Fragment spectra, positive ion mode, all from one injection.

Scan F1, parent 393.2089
393.2095:1.00 [precursor],
73.0286:0.47 [C3H5O2+],
57.0703:0.13 [C4H9+],
89.0598:0.13 [C4H9O2+],
149.0234:0.12 [C8H5O3+],
151.0965:0.11 [C6H15O4+],
71.0858:0.08 [C5H11+],
80.9478:0.08,
172.1157:0.07,
150.0266:0.06,
179.0914:0.06 [C7H15O5+],
85.1012:0.03 [C6H13+],
116.0525:0.03,
133.0859:0.02,
233.8256:0.02,
161.0805:0.02,
188.9834:0.01,
75.0496:0.01
-> Likely Octaethylene glycol, OCCOCCOCCOCCOCCOCCOCCOCCO (C16H34O9, [M+Na]+). Class: Organooxygen compounds. This ion alone may not settle the call. Confidence 0.84. RT = 5.8 min

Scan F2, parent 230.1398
230.1403:1.00 [precursor],
148.0868:0.26 [C8H10N3+],
189.1137:0.16 [C10H13N4+],
165.9625:0.09,
149.0713:0.08,
121.9727:0.07,
190.0974:0.06,
184.8889:0.05,
107.0603:0.05 [C6H7N2+],
104.0708:0.03,
120.9647:0.02,
213.1138:0.02 [C12H13N4+],
82.0653:0.02 [C5H8N+],
118.9493:0.02,
162.9984:0.01,
132.0663:0.01,
124.0871:0.01 [C6H10N3+],
119.9574:0.01
-> Best ion formula, uncertain: C12H16N5+. Class: Diazines. This scan alone may not settle the call. Confidence 0.79. RT = 5.8 min

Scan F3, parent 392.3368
73.0286:1.00 [C3H5O2+],
149.0235:0.62,
89.0597:0.36,
151.0962:0.34 [C6H15O4+],
71.0858:0.29 [C5H11+],
57.0703:0.21 [C4H9+],
85.1013:0.12 [C6H13+],
150.0269:0.11,
80.9480:0.10,
133.0858:0.10,
179.0916:0.10 [C7H15O5+],
167.0341:0.09,
161.0810:0.04 [C7H13O4+],
82.9449:0.03,
172.1162:0.02
-> C21H46NO5+; most likely C21H42O5 as [M+NH4]+. No structure assigned. Confidence 0.78. RT = 5.8 min.
Structure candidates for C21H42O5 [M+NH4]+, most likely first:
- CCCCCCCCCCCCCCOCCOCCOCCOC=O (in silico), p=19%
- other, p=81%

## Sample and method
Instrument: Q Exactive
Method: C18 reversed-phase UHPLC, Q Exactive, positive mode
Run type: blank
Data set: EMP 500 Metabolomics
Tags: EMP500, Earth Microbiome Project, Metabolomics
